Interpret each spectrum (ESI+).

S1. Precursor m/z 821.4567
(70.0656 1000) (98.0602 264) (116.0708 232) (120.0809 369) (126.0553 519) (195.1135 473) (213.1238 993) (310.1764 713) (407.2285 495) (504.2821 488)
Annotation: Likely formula C42H60N8O9 ([M+H]+, ion C42H61N8O9+). Retention 3.3 min.

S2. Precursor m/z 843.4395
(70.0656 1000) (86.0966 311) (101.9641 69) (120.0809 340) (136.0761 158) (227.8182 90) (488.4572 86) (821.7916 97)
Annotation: Likely formula C42H60N8O9 ([M+Na]+, ion C42H60N8NaO9+). Another ion of the same compound would help confirm this. Retention 3.3 min.

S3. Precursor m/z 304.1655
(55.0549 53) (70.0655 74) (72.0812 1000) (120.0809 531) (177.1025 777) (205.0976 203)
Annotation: Low-mass fragments fit 120.0809 C8H10N+, 72.0812 C4H10N+, 70.0655 C4H8N+. Often a marker: 120.0809 (phenylalanine immonium); isomers are possible. Ranked ion formulas (unconfirmed): C16H22N3O3+ 0.82. Top candidate: [M+H]+ of C16H21N3O3. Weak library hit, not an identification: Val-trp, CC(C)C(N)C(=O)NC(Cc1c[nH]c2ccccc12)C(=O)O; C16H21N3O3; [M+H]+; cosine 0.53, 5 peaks. Retention 3.3 min.

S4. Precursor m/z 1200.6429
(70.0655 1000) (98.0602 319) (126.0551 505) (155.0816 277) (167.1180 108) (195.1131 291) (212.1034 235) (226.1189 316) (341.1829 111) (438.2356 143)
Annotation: Best ion formula, uncertain: C59H86N13O14+. Retention 3.3 min.

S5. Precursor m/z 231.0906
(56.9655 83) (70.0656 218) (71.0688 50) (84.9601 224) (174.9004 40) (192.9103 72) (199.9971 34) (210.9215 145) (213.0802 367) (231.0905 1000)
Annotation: Precursor loses H2O to 213.0802. Low-mass fragments fit 70.0656 C4H8N+. Often a marker: 70.0656 (proline immonium); isomers are possible. No confident formula. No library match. Retention 3.3 min.

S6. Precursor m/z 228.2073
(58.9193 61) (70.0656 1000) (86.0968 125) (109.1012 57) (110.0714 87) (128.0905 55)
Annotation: Best ion formula, uncertain: C12H26N3O+. Retention 3.4 min.

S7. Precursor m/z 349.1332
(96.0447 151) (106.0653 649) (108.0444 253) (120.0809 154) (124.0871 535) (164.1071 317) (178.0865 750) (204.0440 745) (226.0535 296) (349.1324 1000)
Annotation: [M+H]+ of C16H20N4O3S; a weak lead is Cc1cc(C)nc(NS(=O)(=O)c2ccc(NC(=O)C(C)C)cc2)n1 or something close to it. Retention 3.5 min.

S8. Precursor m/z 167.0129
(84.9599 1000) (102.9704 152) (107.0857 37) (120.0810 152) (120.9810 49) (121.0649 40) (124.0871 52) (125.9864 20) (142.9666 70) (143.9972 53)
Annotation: Probably not a sample metabolite as such: calcium adduct ion, CaC5H7N2O2+. Retention 3.5 min.

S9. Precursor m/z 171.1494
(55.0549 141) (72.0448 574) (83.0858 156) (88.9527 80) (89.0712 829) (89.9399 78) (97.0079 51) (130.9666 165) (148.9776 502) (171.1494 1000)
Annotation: Tentatively 3-Cyclohexyl-1,1-dimethylurea, CN(C)C(=O)NC1CCCCC1 (C9H18N2O, [M+H]+). Retention 3.6 min.
Candidates for C9H18N2O [M+H]+, with the chance of each: 0.59 3-Cyclohexyl-1,1-dimethylurea, CN(C)C(=O)NC1CCCCC1 | 0.41 not listed

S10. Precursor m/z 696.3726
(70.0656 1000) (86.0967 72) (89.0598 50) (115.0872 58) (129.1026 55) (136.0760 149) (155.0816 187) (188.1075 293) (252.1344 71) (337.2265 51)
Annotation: Likely formula C35H49N7O8 ([M+H]+, ion C35H50N7O8+). Class: Carboxylic acids and derivatives. Retention 3.6 min.

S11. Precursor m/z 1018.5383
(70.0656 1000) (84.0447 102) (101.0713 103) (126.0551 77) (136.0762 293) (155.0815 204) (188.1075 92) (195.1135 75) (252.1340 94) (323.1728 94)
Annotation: Low-mass fragments fit 155.0815 C7H11N2O2+, 136.0762 C8H10NO+, 70.0656 C4H8N+. Often a marker: 136.0762 (tyrosine immonium), 70.0656 (proline immonium); isomers are possible. No confident formula. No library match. Retention 3.6 min.

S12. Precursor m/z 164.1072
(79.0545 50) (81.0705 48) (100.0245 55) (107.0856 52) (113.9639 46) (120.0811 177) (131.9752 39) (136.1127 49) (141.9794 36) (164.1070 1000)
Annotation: Precursor loses CO to 136.1127. Likely formula C10H13NO ([M+H]+, ion C10H14NO+). Retention 3.6 min.
Candidates for C10H13NO [M+H]+, with the chance of each: 0.08 4-oxatricyclo[4.3.1.03,7]decane-6-carbonitrile, N#CC12COC3CC(CCC31)C2 | 0.03 CC=C1CCC2=NCCC3OC123 (in silico) | 0.89 not listed

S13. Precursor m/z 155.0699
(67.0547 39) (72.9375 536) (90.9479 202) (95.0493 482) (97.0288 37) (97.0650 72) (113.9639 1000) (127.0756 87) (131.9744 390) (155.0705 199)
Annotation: Precursor loses C2H4O2 to 95.0493. Ion formula C8H11O3+; adduct and structure open. Much of the strong signal is not assigned to this ion. Retention 3.6 min.

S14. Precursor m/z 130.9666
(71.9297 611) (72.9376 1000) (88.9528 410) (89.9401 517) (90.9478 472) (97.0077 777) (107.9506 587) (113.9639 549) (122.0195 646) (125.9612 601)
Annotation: Probably not a sample metabolite as such: iron adduct ion, FeC2H5NO2+. Retention 3.7 min.

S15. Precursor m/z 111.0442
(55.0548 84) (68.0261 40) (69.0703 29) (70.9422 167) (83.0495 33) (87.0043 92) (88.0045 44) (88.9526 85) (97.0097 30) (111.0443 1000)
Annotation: Precursor loses CO to 83.0495. Likely formula C6H6O2 ([M+H]+, ion C6H7O2+). Retention 3.7 min.

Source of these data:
Species: Homo sapiens
Instrument: Q Exactive
Study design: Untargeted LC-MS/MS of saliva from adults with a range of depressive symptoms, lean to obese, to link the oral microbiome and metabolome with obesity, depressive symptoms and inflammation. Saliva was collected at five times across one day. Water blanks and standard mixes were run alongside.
Time: 12:00 h
Extract: 80% methanol
Material: saliva
Dataset: SEED - Saliva Dataset
Keywords: saliva, human, SEED
